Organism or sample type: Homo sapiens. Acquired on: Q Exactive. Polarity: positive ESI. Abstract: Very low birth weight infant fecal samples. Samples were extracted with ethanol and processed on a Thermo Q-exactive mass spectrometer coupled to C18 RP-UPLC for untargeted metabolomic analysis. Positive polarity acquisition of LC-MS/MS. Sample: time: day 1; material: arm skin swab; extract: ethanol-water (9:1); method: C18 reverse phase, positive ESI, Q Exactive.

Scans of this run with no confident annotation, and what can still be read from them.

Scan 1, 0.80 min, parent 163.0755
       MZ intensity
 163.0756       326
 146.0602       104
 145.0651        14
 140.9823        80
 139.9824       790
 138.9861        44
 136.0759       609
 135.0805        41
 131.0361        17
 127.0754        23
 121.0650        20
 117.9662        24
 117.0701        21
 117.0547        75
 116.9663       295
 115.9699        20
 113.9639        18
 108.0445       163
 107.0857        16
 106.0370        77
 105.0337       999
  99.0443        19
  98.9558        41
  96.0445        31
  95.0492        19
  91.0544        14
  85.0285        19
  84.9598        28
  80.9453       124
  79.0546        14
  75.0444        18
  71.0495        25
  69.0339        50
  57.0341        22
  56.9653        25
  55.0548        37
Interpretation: Ion formula C10H11O2+; adduct and structure open. Some main peaks are unassigned, so the spectrum may be mixed.

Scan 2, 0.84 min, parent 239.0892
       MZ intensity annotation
 239.0893       999 precursor
 221.1180        30
 221.0786        69 C10H14NaO4+
 220.0972        13
 203.1069        13
 195.1230        11
 194.0816        10
 181.0863        32 C10H13O3+
 179.1068        16
 179.0707        15
 175.1111        14
 165.0545        35 C9H9O3+
 164.0790        61
 163.0756       390 C10H11O2+
 161.0962        11
 153.0313        12
 139.0751        13
 133.1012        12
 125.0603        11
 123.0807        12
 123.0436        25 C7H7O2+
 119.0853        13
 111.0802        10
 109.0648        27  C7H9O+
 106.0370        25
 105.0336       435  C7H5O+
  99.0441        31 C5H7O2+
  97.0651        12
  95.0492        38  C6H7O+
  89.0596        30 C4H9O2+
  87.0439        29 C4H7O2+
  83.0494        15
  81.0700        16
  71.0493        11
  67.0547        10
  59.0496       213  C3H7O+
Interpretation: Tentative composition C10H16NaO5+. Confidence 0.53.

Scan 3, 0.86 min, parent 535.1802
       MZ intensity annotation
 535.1792       999 precursor
 373.1262       125
 283.1156        88
 175.0367       367
 140.0684        43 C5H9F3N+
Interpretation: Tentatively O=[N+]([O-])c1cn2c(n1)OC(COc1ccc(N3CCC(OCc4ccc(OC(F)(F)F)cc4)CC3)cc1)C2 (C25H25F3N4O6, [M+H]+). A better scan would help confirm this. Confidence 0.58.
Chance of each structure for C25H25F3N4O6 [M+H]+: 58% O=[N+]([O-])c1cn2c(n1)OC(COc1ccc(N3CCC(OCc4ccc(OC(F)(F)F)cc4)CC3)cc1)C2; 42% not listed

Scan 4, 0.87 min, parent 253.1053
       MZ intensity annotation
 253.1047       999 precursor
 235.0948        17
 227.0434        15
 219.1249        16
 213.0424        17
 199.0638        16
 195.0653       210
 193.0858        17
 184.0973        73
 171.0856        31
 171.0611        91
 170.0576       763 C8H10O4+•
 165.0541        20
 163.0967        23
 155.0338        63 C7H7O4+
 154.0923        19
 153.0907        21
 151.0392        17
 149.0963        19
 131.0705        23
 126.0994        15
 125.0963        60
 118.0461        27
 117.0553        15
 103.0393       129 C4H7O3+
 101.0600        19
  99.0439        32 C5H7O2+
  95.0491        25
  89.0598        32 C4H9O2+
  87.0443       282 C4H7O2+
  85.0649        15
  83.0492        67  C5H7O+
  79.0544        15
  71.0495        54  C4H7O+
  59.0496        59  C3H7O+
  58.0656       105
Interpretation: C11H18NaO5+; most likely C11H18O5 as [M+Na]+. No structure assigned. A better scan would help confirm this. Confidence 0.74.

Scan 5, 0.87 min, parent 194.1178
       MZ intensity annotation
 194.1178       999 precursor
 177.0902        27
 177.0544        55
 165.0550       112
 153.0547        70
 149.0961        59 C10H13O+
 149.0607        65 C9H9O2+
 138.0662        36
 137.0598        51 C8H9O2+
 136.0477        42
 135.0806       110 C9H11O+
 135.0442       556 C8H7O2+
 133.0284        42
 131.0853        29 C10H11+
 127.0517        47
 125.0604        48 C7H9O2+
 121.1012        33
 121.0649        44  C8H9O+
 118.0464       265
 109.0649        35  C7H9O+
 109.0411        70
 107.0856        69  C8H11+
 107.0493        66  C7H7O+
 105.0700        45   C8H9+
  99.0439        39 C5H7O2+
  97.0649        30  C6H9O+
  95.0854        30  C7H11+
  95.0491        60  C6H7O+
  93.0699        40   C7H9+
  91.0544        35   C7H7+
  89.0599        85
  83.0493        29  C5H7O+
  79.0545        49   C6H7+
  59.0497       110  C3H7O+
  58.0657       170  C3H8N+
  56.9653        30
Interpretation: C11H16NO2+; most likely C11H15NO2 as [M+H]+. No structure assigned. Confidence 0.79.

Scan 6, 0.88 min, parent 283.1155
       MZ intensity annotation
 283.1155       999 precursor
 265.1417        27
 265.1049        37 C12H18NaO5+
 265.0135        14
 253.1061         9 C11H18NaO5+
 243.0306        14
 225.1124        11 C12H17O4+
 221.1162        15 C11H18NaO3+
 217.0770        14
 212.9284        10
 203.0759        18
 183.1009        17 C10H15O3+
 172.0876         9
 171.0858        37
 165.0898        42 C8H14NaO2+
 143.1075        14 C8H15O2+
 137.0601        14 C8H9O2+
 125.0962        48
 125.0605        10 C7H9O2+
 123.1169        11  C9H15+
 123.0806        10
 123.0441         9 C7H7O2+
 121.1013         9
 109.0650        11  C7H9O+
 107.0857        32  C8H11+
  99.0440        30 C5H7O2+
  97.0655        10  C6H9O+
  97.0286        11 C5H5O2+
  95.0857        13  C7H11+
  95.0494        13  C6H7O+
  89.0600        20 C4H9O2+
  87.0443        12 C4H7O2+
  85.0650        10  C5H9O+
  81.0702        11   C6H9+
  71.0859        12  C5H11+
  71.0497        11  C4H7O+
Interpretation: Tentative composition C12H20NaO6+. Confidence 0.83.

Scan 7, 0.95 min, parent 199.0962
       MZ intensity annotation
 199.0950       297 precursor
 181.0861       271 C10H13O3+
 181.0501        80
 171.0857        72
 163.0754       128 C10H11O2+
 155.0703       349 C8H11O3+
 154.0856       218
 153.0912       443 C9H13O2+
 141.0537        80
 140.0699       128
 140.0470       999 C7H8O3+•
 139.0754       237 C8H11O2+
 136.0758       129
 135.0805       356 C9H11O+
 128.9509        90
 127.0754       219 C7H11O2+
 125.0963        96
 123.0442       272 C7H7O2+
 121.0651        77  C8H9O+
 117.0698        63   C9H9+
 111.0806       253 C7H11O+
 109.0649       242  C7H9O+
 107.0857       206  C8H11+
  99.0806       285 C6H11O+
  99.0441       150 C5H7O2+
  97.0652        97  C6H9O+
  96.0527        66
  95.0492       849  C6H7O+
  93.0700       261   C7H9+
  85.0286       104 C4H5O2+
  83.0495        78  C5H7O+
  81.0701       128   C6H9+
  79.0546       119   C6H7+
  74.0968       103
  71.0496       110  C4H7O+
  67.0545        64   C5H7+
Interpretation: C10H15O4+; most likely C10H14O4 as [M+H]+. No structure assigned. A better scan would help confirm this. Confidence 0.88.

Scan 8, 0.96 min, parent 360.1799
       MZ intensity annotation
 324.6865        32
 245.1832        43
 199.0603       254 C9H11O5+
 185.0801       117 C9H13O4+
 181.0494       150 C9H9O4+
 164.0786        69
 163.0756       999 C10H11O2+
 155.0706       247 C8H11O3+
 145.0503        40 C6H9O4+
 140.0468       206 C7H8O3+•
 129.0181       245 C5H5O4+
 127.0392        47 C6H7O3+
 123.0443        65 C7H7O2+
 105.0339       352  C7H5O+
  95.0490        62  C6H7O+
  85.0286        68 C4H5O2+
  63.8901        37
  57.0172        25
Interpretation: Tentative composition C20H26NO5+. Confidence 0.81.
Chance of each structure for C20H22O5 [M+NH4]+: 31% Di(propylene glycol) dibenzoate, CC(COCC(C)OC(=O)c1ccccc1)OC(=O)c1ccccc1; 10% 2-(2-benzoyloxypropoxy)propyl benzoate, CC(COC(=O)c1ccccc1)OCC(C)OC(=O)c1ccccc1; 9% 3-(3-benzoyloxypropoxy)propyl benzoate, O=C(OCCCOCCCOC(=O)c1ccccc1)c1ccccc1; 4% 2-(1-benzoyloxypropan-2-yloxy)propyl benzoate, CC(COC(=O)c1ccccc1)OC(C)COC(=O)c1ccccc1; 46% not listed

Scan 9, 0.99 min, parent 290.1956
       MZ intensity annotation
 290.1970       220 precursor
 273.0937       182
 271.1198       999
 245.0448       169
 237.1111       199
 231.0847       143
 230.0817       989
 227.1279       449 C12H19O4+
 219.1018       149
 212.0706       647
 209.1178       586 C12H17O3+
 191.1066       171 C12H15O2+
 185.0002       234
 169.0858       349
 167.1066       190
 167.0708       133
 151.0755       832 C9H11O2+
 149.0962       204 C10H13O+
 139.0391       396 C7H7O3+
 137.0600       388 C8H9O2+
 127.0756       524 C7H11O2+
 125.0602       149 C7H9O2+
 123.0807       190
 123.0442       408 C7H7O2+
 114.0915       837
 111.0441       224 C6H7O2+
 109.0651       404  C7H9O+
 107.0710       134 C4H11O3+
 105.0703       137   C8H9+
 101.0599       129 C5H9O2+
  99.0439       381 C5H7O2+
  97.0655       139  C6H9O+
  95.0492       504  C6H7O+
  83.0493       224  C5H7O+
  68.0500       138
  60.0562       146
Interpretation: Tentative composition C14H28NO5+. A better scan would help confirm this. Confidence 0.87.

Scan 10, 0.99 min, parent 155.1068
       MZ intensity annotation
 155.1068       654 precursor
 137.0963       128 C9H13O+
 137.0600        61
 136.0758        91
 131.9741        62
 127.0752        35
 119.0857        32
 119.0494        28
 114.0914        74
 113.9638       106
 113.0791        79
 113.0599        39
 112.0758       999
 111.0805       122 C7H11O+
 109.1014       160  C8H13+
 109.0650       182  C7H9O+
 107.0857        30
  99.0442       388 C5H7O2+
  98.0682        38
  97.0649       623  C6H9O+
  96.0891        28
  95.0856       318  C7H11+
  95.0686        52
  95.0492       220  C6H7O+
  94.0652       584
  93.0700       110   C7H9+
  91.0543        32
  87.0442       219 C4H7O2+
  85.0650       108  C5H9O+
  81.0700       110   C6H9+
  79.0544        57   C6H7+
  72.9374        69
  71.0495       137  C4H7O+
  69.0702        55   C5H9+
  69.0339        34
  67.0546       145   C5H7+
Interpretation: C9H15O2+; most likely C9H14O2 as [M+H]+. No structure assigned. Confidence 0.91.

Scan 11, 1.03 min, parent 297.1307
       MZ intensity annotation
 297.1302       999 precursor
 279.1210        11 C13H20NaO5+
 279.0881         7
 273.0058        10
 253.1284       101
 235.1175        32 C10H19O6+
 234.0478         9
 207.1230        48 C9H19O5+
 205.0498        11
 167.0706        10 C9H11O3+
 147.0645         8 C6H11O4+
 144.1869         8
 141.8154         8
 140.0685        41
 133.0861        38 C6H13O3+
 131.0705         9 C6H11O3+
 121.0858        14
 114.0915        82
 109.0646        10  C7H9O+
 103.0393        74 C4H7O3+
  99.0797         7 C6H11O+
  99.0444        11 C5H7O2+
  95.0854         7  C7H11+
  89.0596        33 C4H9O2+
  87.0441        15 C4H7O2+
  85.0285        16 C4H5O2+
  83.0495        10  C5H7O+
  81.0700         9   C6H9+
  71.0493         9  C4H7O+
  62.9503         5
  59.0496         8  C3H7O+
Interpretation: Tentative composition C13H22NaO6+. Another ion of the same compound would help confirm this. Confidence 0.73.

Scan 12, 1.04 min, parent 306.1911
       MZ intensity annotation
 284.9577        11
 271.1158        15
 271.0815        24
 253.1066        22
 205.0707        13
 187.0604        93
 170.9931        11
 165.0912        21
 163.0603        65 C6H11O5+
 153.0911        10
 151.0755        11
 145.0499       243 C6H9O4+
 131.0709        13
 127.0755        18
 127.0392       999 C6H7O3+
 115.0752        13
 115.0392        12
 113.0600        19
 109.0287       148 C6H5O2+
 105.0701        11
 103.0391       802 C4H7O3+
  99.0442       329 C5H7O2+
  97.0285       211 C5H5O2+
  95.0493        10
  93.0698        11
  87.0441        17
  85.0286       669 C4H5O2+
  83.0493        15
  81.0703        12
  81.0338       107  C5H5O+
  73.0288        58 C3H5O2+
  71.0495        41  C4H7O+
  69.0339       141  C4H5O+
  61.0288        22
Interpretation: C14H28NO6+; most likely C14H24O6 as [M+NH4]+. No structure assigned. Confidence 0.87.

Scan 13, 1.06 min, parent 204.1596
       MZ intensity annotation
 204.1594        98 precursor
 183.0596        94
 177.0907        76
 169.0864       640
 151.0756       449
 143.0705       112
 141.0912       999 C8H13O2+
 139.9823        77
 139.0754       161
 131.0856        71
 130.0867       102
 127.0394        91
 125.0600       440
 123.0804       300
 113.0602        87
 111.0809       174 C7H11O+
 111.0440        70 C6H7O2+
 109.0652       345  C7H9O+
 109.0286        91
 107.0857        85  C8H11+
 105.0701       185   C8H9+
  99.0803        91 C6H11O+
  99.0442        73 C5H7O2+
  97.0650       579  C6H9O+
  95.0856       269  C7H11+
  93.0702       217   C7H9+
  85.0284       100 C4H5O2+
  84.9598       276
  84.0448       200
  83.0494        93  C5H7O+
  81.0700       363   C6H9+
  79.0545       166   C6H7+
  73.0288        90 C3H5O2+
  71.0496       194  C4H7O+
  69.0339        98  C4H5O+
  55.0548       168   C4H7+
Interpretation: Tentative composition C10H22NO3+. Confidence 0.76.

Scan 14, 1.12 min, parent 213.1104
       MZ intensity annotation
 213.1101       999 precursor
 195.1008       132
 195.0656        64
 177.0914        52
 167.1071        97
 167.0706        77
 155.0704        35
 153.0912       106 C9H13O2+
 153.0551        50
 151.0394        52
 150.0632       100
 149.0965        77
 149.0600        95
 135.0808        65 C9H11O+
 135.0442       121
 130.0500        43
 125.0963        85
 125.0599        94 C7H9O2+
 121.0650        35  C8H9O+
 111.0805        26 C7H11O+
 111.0441        44 C6H7O2+
 109.0648        70  C7H9O+
 107.0857        63  C8H11+
 107.0491        83  C7H7O+
 106.0369        59
 105.0335        28
  99.0442       102 C5H7O2+
  97.0647        31  C6H9O+
  95.0857        96  C7H11+
  95.0492       114  C6H7O+
  93.0700        75   C7H9+
  85.0287        49 C4H5O2+
  83.0493        29  C5H7O+
  81.0701        27   C6H9+
  79.0544        26   C6H7+
  69.0338        26  C4H5O+
Interpretation: Tentative composition C9H18NaO4+. The call may need more than this one scan. Confidence 0.66.

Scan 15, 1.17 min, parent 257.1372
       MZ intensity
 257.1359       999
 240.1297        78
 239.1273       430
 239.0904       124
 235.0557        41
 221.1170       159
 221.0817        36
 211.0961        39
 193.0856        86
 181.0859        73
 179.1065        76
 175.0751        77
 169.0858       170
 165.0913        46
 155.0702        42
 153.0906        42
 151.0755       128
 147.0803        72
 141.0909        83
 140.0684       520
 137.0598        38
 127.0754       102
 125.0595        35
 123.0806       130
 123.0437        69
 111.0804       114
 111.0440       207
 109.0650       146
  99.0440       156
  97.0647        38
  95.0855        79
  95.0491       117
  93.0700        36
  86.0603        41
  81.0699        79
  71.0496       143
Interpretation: Precursor loses H2O to 239.1273, 2 H2O to 221.1170, C6H10O4 to 111.0804. Fragments with one fitting formula: 109.0650 C7H9O+, 95.0855 C7H11+, 93.0700 C7H9+, 86.0603 C4H8NO+, 81.0699 C6H9+, 71.0496 C4H7O+.

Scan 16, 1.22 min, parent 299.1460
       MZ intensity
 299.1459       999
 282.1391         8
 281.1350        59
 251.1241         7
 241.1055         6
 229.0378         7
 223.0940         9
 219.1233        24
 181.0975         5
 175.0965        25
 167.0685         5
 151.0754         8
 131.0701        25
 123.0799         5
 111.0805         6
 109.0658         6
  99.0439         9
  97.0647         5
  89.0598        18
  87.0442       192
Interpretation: Candidate ion formulas, none certain: C13H24NaO6+, score 0.14; C10H23N2O8+, score 0.13. Precursor loses H2O to 281.1350. Fragments with one fitting formula: 89.0598 C4H9O2+, 87.0442 C4H7O2+.
